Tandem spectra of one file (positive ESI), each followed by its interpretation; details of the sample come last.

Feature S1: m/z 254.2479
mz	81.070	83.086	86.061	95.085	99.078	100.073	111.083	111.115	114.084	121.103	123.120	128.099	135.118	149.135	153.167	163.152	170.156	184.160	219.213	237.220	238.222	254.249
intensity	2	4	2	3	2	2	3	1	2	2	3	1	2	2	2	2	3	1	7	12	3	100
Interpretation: The ion is C16H32NO+. RT 8.4 min.

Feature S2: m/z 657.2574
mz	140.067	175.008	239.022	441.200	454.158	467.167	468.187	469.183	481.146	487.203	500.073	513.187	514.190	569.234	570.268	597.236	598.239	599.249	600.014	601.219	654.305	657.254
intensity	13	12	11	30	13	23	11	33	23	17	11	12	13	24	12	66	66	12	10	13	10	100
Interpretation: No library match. No confident formula. Losses from the precursor: C2H4O2 to 597.236. RT 8.5 min.

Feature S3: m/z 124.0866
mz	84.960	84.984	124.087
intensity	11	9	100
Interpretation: The ion is C6H10N3+. A better scan would help confirm this. RT 8.5 min.

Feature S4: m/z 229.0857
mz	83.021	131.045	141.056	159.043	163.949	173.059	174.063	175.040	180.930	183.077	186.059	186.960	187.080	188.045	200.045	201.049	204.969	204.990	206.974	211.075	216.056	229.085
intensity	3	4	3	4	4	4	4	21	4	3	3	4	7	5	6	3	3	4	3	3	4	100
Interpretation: C14H13O3+; most likely C14H12O3 as [M+H]+. No structure assigned. RT 8.5 min.

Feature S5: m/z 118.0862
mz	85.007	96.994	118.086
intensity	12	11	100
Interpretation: Ion formula probably C5H12NO2+. A better scan would help confirm this. RT 8.5 min.

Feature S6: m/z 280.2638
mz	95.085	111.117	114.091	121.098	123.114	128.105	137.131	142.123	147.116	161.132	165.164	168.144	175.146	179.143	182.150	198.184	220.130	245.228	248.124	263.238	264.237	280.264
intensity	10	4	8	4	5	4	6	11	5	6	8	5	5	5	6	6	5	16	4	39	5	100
ann	C7H11+	C8H15+	C6H12NO+	-	-	C7H14NO+	C10H17+	C8H16NO+	C11H15+	-	C12H21+	-	-	C12H19O+	-	C12H24NO+	-	C18H29+	-	C18H31O+	-	C18H34NO+ precursor
Interpretation: A weak lead: FA 18:2 amide, C18H33NO, [M+H]+. Confidence 0.57. RT 8.6 min.

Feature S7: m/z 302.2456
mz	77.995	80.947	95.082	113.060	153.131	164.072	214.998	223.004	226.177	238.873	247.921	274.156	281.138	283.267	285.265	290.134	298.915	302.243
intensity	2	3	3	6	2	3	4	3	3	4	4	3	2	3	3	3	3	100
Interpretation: Ion formula probably C18H33NNaO+. This ion alone may not settle the call. RT 8.6 min.

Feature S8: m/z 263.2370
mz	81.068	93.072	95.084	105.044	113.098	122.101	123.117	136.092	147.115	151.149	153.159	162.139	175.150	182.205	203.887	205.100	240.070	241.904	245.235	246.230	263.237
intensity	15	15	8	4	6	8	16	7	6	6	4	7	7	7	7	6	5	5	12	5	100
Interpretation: Ion formula probably C18H31O+. RT 8.6 min.

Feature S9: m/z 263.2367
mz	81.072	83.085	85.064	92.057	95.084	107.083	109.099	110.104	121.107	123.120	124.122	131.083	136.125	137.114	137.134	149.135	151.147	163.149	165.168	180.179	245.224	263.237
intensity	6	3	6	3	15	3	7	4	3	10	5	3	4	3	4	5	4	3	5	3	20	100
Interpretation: The ion is C18H31O+. A better scan would help confirm this. RT 8.6 min.

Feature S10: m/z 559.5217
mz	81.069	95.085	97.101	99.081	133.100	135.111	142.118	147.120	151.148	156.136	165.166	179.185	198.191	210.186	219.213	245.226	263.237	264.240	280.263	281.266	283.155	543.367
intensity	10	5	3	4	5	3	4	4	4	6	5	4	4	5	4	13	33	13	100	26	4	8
ann	C6H9+	C7H11+	-	C6H11O+	C10H13+	-	-	-	-	-	-	-	-	C13H24NO+	-	C18H29+	C18H31O+	-	C18H34NO+	-	-	-
Interpretation: A weak lead: FA 18:2 amide, C18H33NO, [2M+H]+. This ion alone may not settle the call. Confidence 0.59. RT 8.6 min.

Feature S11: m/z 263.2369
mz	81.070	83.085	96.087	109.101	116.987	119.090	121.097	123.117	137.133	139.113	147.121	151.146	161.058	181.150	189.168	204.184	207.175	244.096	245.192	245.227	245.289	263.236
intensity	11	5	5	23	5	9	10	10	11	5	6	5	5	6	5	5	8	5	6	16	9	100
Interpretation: The ion is C18H31O+. RT 8.7 min.

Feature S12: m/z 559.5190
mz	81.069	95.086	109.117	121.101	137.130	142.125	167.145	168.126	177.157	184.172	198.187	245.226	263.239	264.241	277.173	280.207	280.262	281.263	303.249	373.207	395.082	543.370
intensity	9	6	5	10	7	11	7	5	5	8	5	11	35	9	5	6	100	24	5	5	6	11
ann	C6H9+	C7H11+	-	C9H13+	-	-	-	-	-	-	-	C18H29+	-	-	-	C20H26N+	C18H34NO+	-	-	-	-	-
Interpretation: A weak lead: FA 18:2 amide, C18H33NO, [2M+H]+. This ion alone may not settle the call. Confidence 0.67. RT 8.7 min.

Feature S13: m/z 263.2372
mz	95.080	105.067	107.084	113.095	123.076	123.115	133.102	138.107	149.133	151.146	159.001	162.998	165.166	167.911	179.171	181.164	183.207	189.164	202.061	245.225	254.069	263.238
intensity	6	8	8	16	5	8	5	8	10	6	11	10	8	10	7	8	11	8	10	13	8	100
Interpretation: Ion formula probably C18H31O+. RT 8.7 min.

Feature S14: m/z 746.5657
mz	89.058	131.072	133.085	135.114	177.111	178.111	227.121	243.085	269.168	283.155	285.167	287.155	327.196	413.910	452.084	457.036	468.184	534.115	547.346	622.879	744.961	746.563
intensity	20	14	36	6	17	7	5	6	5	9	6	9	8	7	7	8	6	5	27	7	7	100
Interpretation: Ion formula probably C37H80NO13+. The call may need more than this one scan. RT 8.7 min.

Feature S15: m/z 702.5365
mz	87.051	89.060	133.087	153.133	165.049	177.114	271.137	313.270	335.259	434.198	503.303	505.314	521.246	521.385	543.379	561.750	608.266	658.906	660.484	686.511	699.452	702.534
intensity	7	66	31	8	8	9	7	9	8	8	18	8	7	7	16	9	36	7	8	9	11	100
ann	-	C4H9O2+	C6H13O3+	-	-	-	C10H23O8+	C19H37O3+	C21H35O3+	-	C22H47O12+	-	-	-	-	-	-	-	-	-	-	C35H76NO12+ precursor
Interpretation: Ion formula probably C35H76NO12+. Confidence 0.58. RT 8.7 min.
Structure candidates for C35H72O12 [M+NH4]+, most likely first: CCCCCCCCCCCCCOCCOCCOCCOCCOCCOCCOCCOCCOCCOCCOCCO: 0.14; not listed: 0.86

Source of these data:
Sample origin: Citrus sinensis
Mass spectrometer: maXis 4G
Preparation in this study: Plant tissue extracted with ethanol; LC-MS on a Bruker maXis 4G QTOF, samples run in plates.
Health: Unclassified
Material: Leaf
Strain: Ruby Red
Hlb disease rating: 1
Genotype: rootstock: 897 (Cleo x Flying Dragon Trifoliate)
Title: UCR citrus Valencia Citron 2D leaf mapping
